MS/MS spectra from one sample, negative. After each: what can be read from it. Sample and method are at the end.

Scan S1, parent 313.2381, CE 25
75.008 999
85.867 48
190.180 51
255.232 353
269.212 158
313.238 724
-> Assigned ions: 269.212 C16H29O3-, 255.232 C16H31O2-. C18H33O4-; most likely C18H34O4 as [M-H]-. No structure assigned. RT = 914 s

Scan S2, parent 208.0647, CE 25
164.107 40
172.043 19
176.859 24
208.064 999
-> Losses from the precursor: 2 H2O to 172.043. Best ion formula, uncertain: C7H14NO4S-. This scan alone may not settle the call. RT = 915 s

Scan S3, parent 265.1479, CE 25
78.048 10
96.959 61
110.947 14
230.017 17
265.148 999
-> Best ion formula, uncertain: C12H25O4S-. (p = 0.51). RT = 916 s.
Chance of each structure for C12H26O4S [M-H]-: Dodecyl sulfate, CCCCCCCCCCCCOS(=O)(=O)O: 34%; other: 66%

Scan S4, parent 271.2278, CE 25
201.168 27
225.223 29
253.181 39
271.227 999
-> Losses from the precursor: CH2O2 to 225.223. Ion formula C16H31O3-; adduct and structure open. RT = 916 s

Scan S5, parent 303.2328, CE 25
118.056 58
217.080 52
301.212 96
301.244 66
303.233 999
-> Best ion formula, uncertain: C20H31O2-. This scan alone may not settle the call. RT = 916 s

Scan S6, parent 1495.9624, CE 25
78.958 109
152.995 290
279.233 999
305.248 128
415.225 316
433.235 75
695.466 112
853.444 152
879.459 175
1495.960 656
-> Fragment formulas: 433.235 C21H38O7P-, 415.225 C21H36O6P-, 305.248 C20H33O2-, 279.233 C18H31O2-, 152.995 C3H6O5P-. Best ion formula, uncertain: C85H141O17P2-. Class: Glycerophospholipids. (p = 0.77). RT = 917 s

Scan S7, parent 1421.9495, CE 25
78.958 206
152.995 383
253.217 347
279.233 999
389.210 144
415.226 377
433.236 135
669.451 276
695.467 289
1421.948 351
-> Fragments: 279.233 C18H31O2-, 152.995 C3H6O5P-. C79H139O17P2-; most likely C79H140O17P2 as [M-H]-. No structure assigned. Class: Glycerophospholipids. (p = 0.73). RT = 917 s

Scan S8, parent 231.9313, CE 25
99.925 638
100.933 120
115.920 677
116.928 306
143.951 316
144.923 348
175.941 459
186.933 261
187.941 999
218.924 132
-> Reads as inorganic or metal-containing ion. (p = 0.80). RT = 917 s

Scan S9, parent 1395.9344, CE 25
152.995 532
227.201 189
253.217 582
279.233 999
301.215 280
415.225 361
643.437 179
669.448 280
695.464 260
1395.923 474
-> Fragment formulas: 415.225 C21H36O6P-, 279.233 C18H31O2-, 253.217 C16H29O2-, 227.201 C14H27O2-, 152.995 C3H6O5P-. Best ion formula, uncertain: C77H137O17P2-. (p = 0.53). RT = 918 s

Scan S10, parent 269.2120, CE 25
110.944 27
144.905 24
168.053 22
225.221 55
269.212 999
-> Losses from the precursor: CO2 to 225.221. Best ion formula, uncertain: C16H29O3-. RT = 918 s

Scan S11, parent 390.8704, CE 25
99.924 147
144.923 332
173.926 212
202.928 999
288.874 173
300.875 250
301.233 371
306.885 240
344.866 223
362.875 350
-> Reads as inorganic or metal-containing ion. (p = 0.80). RT = 919 s

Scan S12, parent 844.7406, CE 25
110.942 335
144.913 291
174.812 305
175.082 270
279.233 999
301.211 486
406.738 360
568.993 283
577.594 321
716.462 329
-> Fragment formulas: 577.594 C39H77O2-, 279.233 C18H31O2-. Tentatively the lipid Cer 51:4;O3 (C51H95NO4, [M+CH3COO]-). Much of the strong signal is not assigned to this ion. RT = 920 s

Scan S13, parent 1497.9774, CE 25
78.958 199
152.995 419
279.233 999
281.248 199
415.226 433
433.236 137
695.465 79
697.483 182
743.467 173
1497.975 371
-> Best ion formula, uncertain: C85H141O17P2-. The selected precursor is its M+2 isotope peak. (p = 0.52). RT = 920 s

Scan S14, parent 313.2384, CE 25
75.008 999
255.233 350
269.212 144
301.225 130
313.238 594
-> C18H33O4-; most likely C18H34O4 as [M-H]-. No structure assigned. RT = 921 s

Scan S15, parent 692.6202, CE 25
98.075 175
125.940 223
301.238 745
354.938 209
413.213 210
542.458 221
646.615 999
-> Assigned ions: 646.615 C42H80NO3-, 301.238 C17H33O4-. Best ion formula, uncertain: C43H82NO5-. (p = 0.86). RT = 921 s

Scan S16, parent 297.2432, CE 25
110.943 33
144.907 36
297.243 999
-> Best ion formula, uncertain: C18H33O3-. This scan alone may not settle the call. RT = 921 s

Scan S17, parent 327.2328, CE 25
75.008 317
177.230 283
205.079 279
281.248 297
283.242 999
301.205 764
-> Losses from the precursor: CO2 to 283.242. Best ion formula, uncertain: C22H31O2-. This scan alone may not settle the call. RT = 922 s

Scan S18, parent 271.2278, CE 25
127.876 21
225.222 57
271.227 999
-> Losses from the precursor: CH2O2 to 225.222. Best ion formula, uncertain: C16H31O3-. Class: Fatty Acyls. This scan alone may not settle the call. (p = 0.90). RT = 923 s

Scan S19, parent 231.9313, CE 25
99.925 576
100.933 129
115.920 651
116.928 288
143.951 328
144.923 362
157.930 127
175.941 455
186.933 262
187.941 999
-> Reads as inorganic or metal-containing ion. (p = 0.80). RT = 924 s

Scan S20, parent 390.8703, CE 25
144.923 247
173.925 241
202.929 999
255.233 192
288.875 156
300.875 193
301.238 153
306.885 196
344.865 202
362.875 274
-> Reads as inorganic or metal-containing ion. (p = 0.80). RT = 926 s

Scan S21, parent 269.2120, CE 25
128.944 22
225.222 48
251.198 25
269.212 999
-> Losses from the precursor: CO2 to 225.222. Best ion formula, uncertain: C16H29O3-. (p = 0.88). RT = 927 s

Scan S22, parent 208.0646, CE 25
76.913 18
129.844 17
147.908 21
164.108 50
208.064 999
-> Best ion formula, uncertain: C7H14NO4S-. This scan alone may not settle the call. RT = 928 s

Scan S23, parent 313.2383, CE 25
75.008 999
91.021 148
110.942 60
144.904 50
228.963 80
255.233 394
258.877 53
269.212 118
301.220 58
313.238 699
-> Main product ions: 269.212 C16H29O3-, 255.233 C16H31O2-. C18H33O4-; most likely C18H34O4 as [M-H]-. No structure assigned. RT = 928 s

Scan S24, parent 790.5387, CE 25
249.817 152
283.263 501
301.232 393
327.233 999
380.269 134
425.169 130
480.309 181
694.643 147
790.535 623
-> Main product ions: 480.309 C23H47NO7P-, 327.233 C22H31O2-, 283.263 C18H35O2-. C45H77NO8P-; most likely C45H78NO8P as [M-H]-. No structure assigned. Class: Glycerophospholipids. (p = 0.97). RT = 929 s

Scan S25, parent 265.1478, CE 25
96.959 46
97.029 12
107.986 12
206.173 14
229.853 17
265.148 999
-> Best ion formula, uncertain: C12H25O4S-. This scan alone may not settle the call. RT = 929 s

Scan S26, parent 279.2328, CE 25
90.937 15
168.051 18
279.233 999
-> Best ion formula, uncertain: C18H31O2-. Another ion of the same compound would help confirm this. RT = 930 s

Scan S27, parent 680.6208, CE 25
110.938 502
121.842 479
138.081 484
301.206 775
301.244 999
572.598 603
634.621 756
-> Best ion formula, uncertain: C42H82NO5-. Much of the strong signal is not assigned to this ion. RT = 930 s

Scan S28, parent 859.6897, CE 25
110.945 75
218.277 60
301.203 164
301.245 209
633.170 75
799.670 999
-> Likely the lipid SM 42:1;O2 (C47H95N2O6P, [M+HCOO]-). (p = 0.84). RT = 931 s

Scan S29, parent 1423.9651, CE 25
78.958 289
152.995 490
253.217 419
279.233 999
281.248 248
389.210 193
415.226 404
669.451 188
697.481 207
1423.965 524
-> Fragments: 415.226 C21H36O6P-, 389.210 C19H34O6P-, 281.248 C18H33O2-, 279.233 C18H31O2-, 253.217 C16H29O2-, 152.995 C3H6O5P-. C79H141O17P2-; most likely C79H142O17P2 as [M-H]-. No structure assigned. Class: Glycerophospholipids. (p = 0.82). RT = 931 s

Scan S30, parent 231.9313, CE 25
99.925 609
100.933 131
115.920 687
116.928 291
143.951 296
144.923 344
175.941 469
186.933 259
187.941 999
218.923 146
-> Reads as inorganic or metal-containing ion. (p = 0.80). RT = 931 s

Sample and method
Mass spectrometer: Thermo Q Exactive Plus Orbitrap
Preparation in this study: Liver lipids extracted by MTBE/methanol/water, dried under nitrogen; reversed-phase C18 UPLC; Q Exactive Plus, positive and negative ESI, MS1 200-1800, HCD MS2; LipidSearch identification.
Run type: pooled QC
Method: negative mode, reversed phase C18
Run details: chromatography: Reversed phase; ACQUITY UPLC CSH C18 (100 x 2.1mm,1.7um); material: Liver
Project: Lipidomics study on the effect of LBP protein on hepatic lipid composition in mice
